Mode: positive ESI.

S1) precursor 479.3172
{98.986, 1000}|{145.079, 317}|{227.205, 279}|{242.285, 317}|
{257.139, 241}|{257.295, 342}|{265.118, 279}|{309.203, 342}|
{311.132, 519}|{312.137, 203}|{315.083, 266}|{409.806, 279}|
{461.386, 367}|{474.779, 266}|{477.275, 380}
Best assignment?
Best ion formula, uncertain: C24H48O7P+. This scan alone may not settle the call. Retention 10.0 min.

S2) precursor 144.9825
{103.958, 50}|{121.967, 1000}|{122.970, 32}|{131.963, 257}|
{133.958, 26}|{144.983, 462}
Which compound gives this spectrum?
Best ion formula, uncertain: C2H7ClO3P+. This scan alone may not settle the call. Much of the strong signal is not assigned to this ion. Retention 10.0 min.

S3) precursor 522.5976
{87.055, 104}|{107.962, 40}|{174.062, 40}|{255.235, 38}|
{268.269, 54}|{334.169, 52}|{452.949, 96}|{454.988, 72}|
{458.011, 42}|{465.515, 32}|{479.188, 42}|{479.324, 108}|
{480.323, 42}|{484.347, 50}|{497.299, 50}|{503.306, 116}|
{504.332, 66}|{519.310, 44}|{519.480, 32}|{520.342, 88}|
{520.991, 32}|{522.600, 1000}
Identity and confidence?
Best ion formula, uncertain: C36H76N+. This scan alone may not settle the call. Retention 10.1 min.

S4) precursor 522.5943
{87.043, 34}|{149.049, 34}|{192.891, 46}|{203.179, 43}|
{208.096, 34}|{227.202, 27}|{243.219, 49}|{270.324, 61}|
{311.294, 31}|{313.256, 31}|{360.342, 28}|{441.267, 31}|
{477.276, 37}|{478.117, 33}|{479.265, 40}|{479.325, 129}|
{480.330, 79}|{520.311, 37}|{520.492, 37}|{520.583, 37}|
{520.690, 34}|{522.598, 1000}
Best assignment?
Best ion formula, uncertain: C36H76N+. This scan alone may not settle the call. Retention 10.1 min.

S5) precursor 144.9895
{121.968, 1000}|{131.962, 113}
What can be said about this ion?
Likely inorganic or metal-containing ion. This scan alone may not settle the call. Estimated probability 0.66. Retention 10.2 min.

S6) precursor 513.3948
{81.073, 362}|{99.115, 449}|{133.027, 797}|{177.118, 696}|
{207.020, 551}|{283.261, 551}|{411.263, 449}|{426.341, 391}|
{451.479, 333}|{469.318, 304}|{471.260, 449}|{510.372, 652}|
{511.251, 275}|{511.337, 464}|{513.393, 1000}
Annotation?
Best ion formula, uncertain: C33H53O4+. This scan alone may not settle the call. Much of the strong signal is not assigned to this ion. Retention 10.2 min.

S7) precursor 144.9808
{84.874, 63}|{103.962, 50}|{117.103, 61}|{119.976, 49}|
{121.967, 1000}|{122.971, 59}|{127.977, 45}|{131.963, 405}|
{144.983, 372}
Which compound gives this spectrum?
Best ion formula, uncertain: C2H7ClO3P+. This scan alone may not settle the call. Much of the strong signal is not assigned to this ion. Retention 10.2 min.

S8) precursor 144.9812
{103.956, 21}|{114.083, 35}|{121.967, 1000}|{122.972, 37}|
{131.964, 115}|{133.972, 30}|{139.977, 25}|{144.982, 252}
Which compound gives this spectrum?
Likely inorganic or metal-containing ion. Estimated probability 0.80. Retention 10.3 min.

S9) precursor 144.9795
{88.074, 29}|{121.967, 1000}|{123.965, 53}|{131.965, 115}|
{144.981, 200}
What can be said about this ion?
Likely inorganic or metal-containing ion. This scan alone may not settle the call. Estimated probability 0.74. Retention 10.4 min.

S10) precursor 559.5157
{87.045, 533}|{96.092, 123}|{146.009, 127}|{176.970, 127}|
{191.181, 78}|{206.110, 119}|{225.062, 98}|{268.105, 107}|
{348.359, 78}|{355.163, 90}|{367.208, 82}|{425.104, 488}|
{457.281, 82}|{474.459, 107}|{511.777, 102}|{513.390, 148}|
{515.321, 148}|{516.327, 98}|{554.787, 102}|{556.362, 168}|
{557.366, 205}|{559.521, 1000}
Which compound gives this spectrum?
Best ion formula, uncertain: C34H68N2NaO2+. This ion alone may not settle the call. Retention 10.4 min.

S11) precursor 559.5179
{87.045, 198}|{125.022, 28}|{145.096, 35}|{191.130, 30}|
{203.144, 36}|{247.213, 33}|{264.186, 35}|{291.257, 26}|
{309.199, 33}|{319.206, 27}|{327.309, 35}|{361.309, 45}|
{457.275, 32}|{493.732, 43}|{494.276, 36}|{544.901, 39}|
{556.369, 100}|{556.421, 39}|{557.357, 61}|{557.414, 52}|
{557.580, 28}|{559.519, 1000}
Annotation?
Best ion formula, uncertain: C34H68N2NaO2+. This ion alone may not settle the call. Retention 10.4 min.

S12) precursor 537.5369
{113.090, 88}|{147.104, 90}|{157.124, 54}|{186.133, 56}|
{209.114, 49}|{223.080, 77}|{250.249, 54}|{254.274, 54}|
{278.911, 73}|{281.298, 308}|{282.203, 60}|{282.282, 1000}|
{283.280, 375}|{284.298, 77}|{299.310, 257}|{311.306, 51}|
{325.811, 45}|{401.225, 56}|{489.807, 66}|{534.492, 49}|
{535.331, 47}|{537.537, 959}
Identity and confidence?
[M+H]+ of C34H68N2O2; a weak lead is N-[2-(hexadecanoylamino)ethyl]hexadecanamide, CCCCCCCCCCCCCCCC(=O)NCCNC(=O)CCCCCCCCCCCCCCC or something close to it. Class: Fatty Acyls. Estimated probability 0.68. Retention 10.4 min.
Fragment ions: 157.124 C9H17O2+; 281.298 C18H37N2+; 282.282 C18H36NO+; 284.298 C18H38NO+; 299.310 C18H39N2O+; 311.306 C19H39N2O+; 537.537 precursor
Structure candidates for C34H68N2O2 [M+H]+, most likely first: N-[2-(hexadecanoylamino)ethyl]hexadecanamide, CCCCCCCCCCCCCCCC(=O)NCCNC(=O)CCCCCCCCCCCCCCC, p=0.68; something else, p=0.32

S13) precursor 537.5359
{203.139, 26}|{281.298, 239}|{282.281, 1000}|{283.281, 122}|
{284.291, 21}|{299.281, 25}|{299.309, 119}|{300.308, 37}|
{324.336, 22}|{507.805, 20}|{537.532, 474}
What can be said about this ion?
[M+H]+ of C34H68N2O2; a weak lead is N-[2-(hexadecanoylamino)ethyl]hexadecanamide, CCCCCCCCCCCCCCCC(=O)NCCNC(=O)CCCCCCCCCCCCCCC or something close to it. Class: Fatty Acyls. This scan alone may not settle the call. Estimated probability 0.53. Retention 10.4 min.
Fragment ions: 281.298 C18H37N2+; 282.281 C18H36NO+; 299.309 C18H39N2O+
Structure candidates for C34H68N2O2 [M+H]+, most likely first: N-[2-(hexadecanoylamino)ethyl]hexadecanamide, CCCCCCCCCCCCCCCC(=O)NCCNC(=O)CCCCCCCCCCCCCCC, p=0.53; something else, p=0.47

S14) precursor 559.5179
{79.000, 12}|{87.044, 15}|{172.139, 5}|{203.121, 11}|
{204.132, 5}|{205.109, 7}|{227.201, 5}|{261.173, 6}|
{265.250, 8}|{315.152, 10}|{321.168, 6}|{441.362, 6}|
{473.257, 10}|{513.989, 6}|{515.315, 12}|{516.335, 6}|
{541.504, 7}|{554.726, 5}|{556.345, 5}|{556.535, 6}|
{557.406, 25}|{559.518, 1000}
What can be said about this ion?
Best ion formula, uncertain: C34H68N2NaO2+. This ion alone may not settle the call. Retention 10.4 min.

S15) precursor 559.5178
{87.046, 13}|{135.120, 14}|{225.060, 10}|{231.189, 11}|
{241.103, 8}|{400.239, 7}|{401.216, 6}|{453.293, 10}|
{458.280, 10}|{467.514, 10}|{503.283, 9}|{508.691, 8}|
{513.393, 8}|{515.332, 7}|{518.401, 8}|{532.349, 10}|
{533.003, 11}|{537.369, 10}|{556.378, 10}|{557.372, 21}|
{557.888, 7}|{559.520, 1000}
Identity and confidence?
Best ion formula, uncertain: C34H68N2NaO2+. This ion alone may not settle the call. Retention 10.5 min.

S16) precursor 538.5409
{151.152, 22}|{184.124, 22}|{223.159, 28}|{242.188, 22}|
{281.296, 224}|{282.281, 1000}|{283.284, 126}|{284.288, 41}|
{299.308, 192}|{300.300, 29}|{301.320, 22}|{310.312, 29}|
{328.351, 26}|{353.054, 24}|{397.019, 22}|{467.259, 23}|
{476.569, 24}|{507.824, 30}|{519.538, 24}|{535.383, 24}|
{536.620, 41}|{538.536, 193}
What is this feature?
[M+H]+ of C34H68N2O2; a weak lead is N-[2-(hexadecanoylamino)ethyl]hexadecanamide, CCCCCCCCCCCCCCCC(=O)NCCNC(=O)CCCCCCCCCCCCCCC or something close to it. Class: Fatty Acyls. What was isolated is the M+1 isotope of that ion. Estimated probability 0.50. Retention 10.5 min.

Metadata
Organism: Homo sapiens
Acquired on: maXis
Study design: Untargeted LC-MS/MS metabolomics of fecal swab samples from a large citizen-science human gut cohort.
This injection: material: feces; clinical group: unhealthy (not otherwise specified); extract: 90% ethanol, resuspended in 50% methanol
Dataset: AmericanGut3K dataset
Tags: Fecal
MassIVE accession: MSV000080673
